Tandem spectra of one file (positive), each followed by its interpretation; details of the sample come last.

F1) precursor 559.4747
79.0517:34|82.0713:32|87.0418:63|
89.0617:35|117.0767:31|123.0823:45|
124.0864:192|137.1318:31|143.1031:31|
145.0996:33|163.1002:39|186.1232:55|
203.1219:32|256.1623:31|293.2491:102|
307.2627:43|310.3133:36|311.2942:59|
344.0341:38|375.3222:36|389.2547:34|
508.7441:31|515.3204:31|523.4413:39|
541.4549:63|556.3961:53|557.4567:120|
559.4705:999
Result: Tentative composition C36H63O4+. This scan alone may not settle the call. RT = 537 s

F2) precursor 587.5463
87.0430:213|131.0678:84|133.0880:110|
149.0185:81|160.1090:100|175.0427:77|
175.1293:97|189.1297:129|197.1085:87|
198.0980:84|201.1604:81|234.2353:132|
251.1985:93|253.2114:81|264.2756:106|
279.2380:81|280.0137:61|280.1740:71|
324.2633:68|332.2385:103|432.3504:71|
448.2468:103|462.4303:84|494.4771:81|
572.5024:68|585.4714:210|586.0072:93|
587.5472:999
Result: Tentative composition C36H72N2NaO2+. This ion alone may not settle the call. RT = 538 s

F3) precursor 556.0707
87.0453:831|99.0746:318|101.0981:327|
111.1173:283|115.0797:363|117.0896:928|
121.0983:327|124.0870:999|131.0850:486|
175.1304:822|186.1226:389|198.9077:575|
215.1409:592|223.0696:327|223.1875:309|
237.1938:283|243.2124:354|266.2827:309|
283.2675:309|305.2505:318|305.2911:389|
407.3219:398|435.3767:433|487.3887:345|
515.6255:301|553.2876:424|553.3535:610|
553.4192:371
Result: By mass alone: 131.0850 C10H11+, 111.1173 C8H15+. RT = 541 s

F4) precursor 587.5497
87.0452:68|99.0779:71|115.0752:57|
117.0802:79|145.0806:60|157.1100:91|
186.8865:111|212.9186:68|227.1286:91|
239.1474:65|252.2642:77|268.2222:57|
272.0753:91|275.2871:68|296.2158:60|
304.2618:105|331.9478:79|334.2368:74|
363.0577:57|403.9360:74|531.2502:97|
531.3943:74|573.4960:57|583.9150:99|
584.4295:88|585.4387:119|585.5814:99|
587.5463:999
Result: Tentative composition C36H72N2NaO2+. This ion alone may not settle the call. RT = 542 s

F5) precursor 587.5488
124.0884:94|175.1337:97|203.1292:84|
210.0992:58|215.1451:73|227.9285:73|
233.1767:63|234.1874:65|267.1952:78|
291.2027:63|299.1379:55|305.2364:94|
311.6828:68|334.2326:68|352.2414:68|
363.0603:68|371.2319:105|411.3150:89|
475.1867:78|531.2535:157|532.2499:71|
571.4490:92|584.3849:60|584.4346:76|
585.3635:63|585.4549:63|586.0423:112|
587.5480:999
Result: Ion formula C36H72N2NaO2+; adduct and structure open. This ion alone may not settle the call. RT = 545 s

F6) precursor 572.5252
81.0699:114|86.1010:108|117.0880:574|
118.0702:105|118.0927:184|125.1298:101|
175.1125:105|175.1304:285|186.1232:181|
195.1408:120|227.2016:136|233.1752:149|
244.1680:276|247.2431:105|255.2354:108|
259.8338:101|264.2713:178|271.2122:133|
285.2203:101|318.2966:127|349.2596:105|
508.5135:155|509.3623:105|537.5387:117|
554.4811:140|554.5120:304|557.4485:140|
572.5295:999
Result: Mass differences fit H2O to 554.5120. By mass alone: 81.0699 C6H9+. RT = 550 s

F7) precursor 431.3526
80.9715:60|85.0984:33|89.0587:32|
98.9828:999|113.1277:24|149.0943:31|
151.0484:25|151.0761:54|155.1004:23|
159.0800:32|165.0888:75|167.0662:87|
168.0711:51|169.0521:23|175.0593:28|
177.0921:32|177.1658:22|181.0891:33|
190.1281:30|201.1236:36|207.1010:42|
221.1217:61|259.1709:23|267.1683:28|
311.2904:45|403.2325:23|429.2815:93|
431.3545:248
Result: Tentative composition C28H47O3+. This scan alone may not settle the call. Some main peaks are unassigned, so the spectrum may be mixed. RT = 551 s

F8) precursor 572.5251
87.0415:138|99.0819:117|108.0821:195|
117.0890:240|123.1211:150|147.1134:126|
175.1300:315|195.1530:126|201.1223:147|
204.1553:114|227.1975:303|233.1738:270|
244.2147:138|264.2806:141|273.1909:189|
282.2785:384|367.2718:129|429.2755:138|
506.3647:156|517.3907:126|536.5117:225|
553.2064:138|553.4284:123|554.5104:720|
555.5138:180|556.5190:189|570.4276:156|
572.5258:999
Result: Peaks explained: 554.5104 C34H68NO4+, 282.2785 C18H36NO+, 233.1738 C12H25O4+. Ion formula C34H70NO5+; adduct and structure open. Some main peaks are unassigned, so the spectrum may be mixed. RT = 551 s

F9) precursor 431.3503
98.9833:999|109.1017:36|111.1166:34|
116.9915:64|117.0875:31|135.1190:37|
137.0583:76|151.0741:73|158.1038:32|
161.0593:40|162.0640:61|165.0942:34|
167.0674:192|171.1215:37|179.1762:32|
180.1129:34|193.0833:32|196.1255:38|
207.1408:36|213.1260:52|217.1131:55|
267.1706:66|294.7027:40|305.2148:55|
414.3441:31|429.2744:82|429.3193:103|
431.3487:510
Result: Tentative composition C28H47O3+. This scan alone may not settle the call. Some main peaks are unassigned, so the spectrum may be mixed. RT = 552 s

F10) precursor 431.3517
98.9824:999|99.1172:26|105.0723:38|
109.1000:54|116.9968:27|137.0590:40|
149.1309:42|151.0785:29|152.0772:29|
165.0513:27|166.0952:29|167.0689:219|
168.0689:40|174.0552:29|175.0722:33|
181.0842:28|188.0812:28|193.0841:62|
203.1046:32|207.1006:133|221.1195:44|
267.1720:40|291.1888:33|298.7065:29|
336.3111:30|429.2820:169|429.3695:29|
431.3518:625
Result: Tentative composition C28H47O3+. This scan alone may not settle the call. Some main peaks are unassigned, so the spectrum may be mixed. RT = 552 s

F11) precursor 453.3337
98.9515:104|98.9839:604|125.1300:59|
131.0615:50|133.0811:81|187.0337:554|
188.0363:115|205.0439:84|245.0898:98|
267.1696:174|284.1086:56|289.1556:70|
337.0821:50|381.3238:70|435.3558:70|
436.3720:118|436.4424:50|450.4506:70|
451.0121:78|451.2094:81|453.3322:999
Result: Tentative composition C30H45O3+. This scan alone may not settle the call. Some main peaks are unassigned, so the spectrum may be mixed. RT = 553 s

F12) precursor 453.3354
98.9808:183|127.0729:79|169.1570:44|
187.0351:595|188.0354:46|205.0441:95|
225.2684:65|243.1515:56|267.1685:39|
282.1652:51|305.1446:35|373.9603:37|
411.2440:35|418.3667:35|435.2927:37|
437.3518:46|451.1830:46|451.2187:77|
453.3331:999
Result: Ion formula C30H45O3+; adduct and structure open. This scan alone may not settle the call. RT = 553 s

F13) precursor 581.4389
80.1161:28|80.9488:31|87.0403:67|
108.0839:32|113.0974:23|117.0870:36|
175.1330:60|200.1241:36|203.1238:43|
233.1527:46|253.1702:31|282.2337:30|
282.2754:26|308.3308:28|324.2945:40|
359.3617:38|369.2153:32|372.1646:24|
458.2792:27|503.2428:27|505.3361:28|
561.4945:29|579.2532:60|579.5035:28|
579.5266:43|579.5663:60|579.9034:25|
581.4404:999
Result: Tentative composition C32H62NaO7+. This ion alone may not settle the call. RT = 554 s

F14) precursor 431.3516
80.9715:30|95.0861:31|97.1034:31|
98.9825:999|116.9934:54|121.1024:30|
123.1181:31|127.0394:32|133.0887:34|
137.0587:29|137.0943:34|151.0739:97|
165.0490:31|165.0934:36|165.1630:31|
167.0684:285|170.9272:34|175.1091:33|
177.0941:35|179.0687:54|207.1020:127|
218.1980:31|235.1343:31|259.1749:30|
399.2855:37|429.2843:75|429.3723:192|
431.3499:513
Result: Tentative composition C28H47O3+. This scan alone may not settle the call. Some main peaks are unassigned, so the spectrum may be mixed. RT = 555 s

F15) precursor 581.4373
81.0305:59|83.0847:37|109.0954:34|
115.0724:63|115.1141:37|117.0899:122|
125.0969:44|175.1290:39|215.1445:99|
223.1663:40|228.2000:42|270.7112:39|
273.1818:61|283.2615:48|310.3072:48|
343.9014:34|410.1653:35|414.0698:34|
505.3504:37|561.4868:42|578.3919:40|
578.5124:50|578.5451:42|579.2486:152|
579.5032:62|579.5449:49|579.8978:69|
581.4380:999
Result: Tentative composition C32H62NaO7+. This ion alone may not settle the call. RT = 556 s

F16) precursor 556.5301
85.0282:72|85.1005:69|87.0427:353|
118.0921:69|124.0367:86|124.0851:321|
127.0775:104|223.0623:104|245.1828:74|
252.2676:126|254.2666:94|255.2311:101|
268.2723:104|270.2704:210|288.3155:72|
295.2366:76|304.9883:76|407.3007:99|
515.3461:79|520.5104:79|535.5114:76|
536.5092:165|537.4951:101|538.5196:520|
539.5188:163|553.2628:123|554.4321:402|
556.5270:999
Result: Main product ions: 538.5196 C34H68NO3+, 255.2311 C16H31O2+, 252.2676 C17H34N+. Tentative composition C34H70NO4+. RT = 557 s

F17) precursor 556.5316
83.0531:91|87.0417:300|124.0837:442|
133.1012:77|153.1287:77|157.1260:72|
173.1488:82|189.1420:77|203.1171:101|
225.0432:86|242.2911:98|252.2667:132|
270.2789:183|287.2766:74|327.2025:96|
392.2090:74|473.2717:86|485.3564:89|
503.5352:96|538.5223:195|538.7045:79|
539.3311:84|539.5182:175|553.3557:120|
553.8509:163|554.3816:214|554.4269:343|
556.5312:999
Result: Ion formula C34H70NO4+; adduct and structure open. This scan alone may not settle the call. RT = 558 s

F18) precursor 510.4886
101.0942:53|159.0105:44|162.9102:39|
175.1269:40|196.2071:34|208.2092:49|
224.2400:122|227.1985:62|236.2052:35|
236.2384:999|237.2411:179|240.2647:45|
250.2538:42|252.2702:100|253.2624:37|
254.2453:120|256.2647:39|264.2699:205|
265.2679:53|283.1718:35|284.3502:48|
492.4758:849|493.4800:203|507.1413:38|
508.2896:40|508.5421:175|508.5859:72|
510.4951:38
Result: Ion formula C32H64NO3+; adduct and structure open. This scan alone may not settle the call. RT = 558 s

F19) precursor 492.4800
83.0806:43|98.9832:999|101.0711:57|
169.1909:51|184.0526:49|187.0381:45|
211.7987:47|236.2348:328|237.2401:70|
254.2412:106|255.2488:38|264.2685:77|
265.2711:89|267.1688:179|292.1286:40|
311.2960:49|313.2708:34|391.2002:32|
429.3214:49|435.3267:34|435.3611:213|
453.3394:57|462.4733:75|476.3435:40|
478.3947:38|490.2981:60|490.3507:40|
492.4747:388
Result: Tentative composition C32H62NO2+. This scan alone may not settle the call. Some main peaks are unassigned, so the spectrum may be mixed. RT = 559 s

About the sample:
Species: Homo sapiens
Mass spectrometer: maXis impact HD
Run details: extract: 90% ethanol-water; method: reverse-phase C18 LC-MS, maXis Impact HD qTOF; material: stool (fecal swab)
Dataset: American Gut Phase 1 - Metabolomics
MassIVE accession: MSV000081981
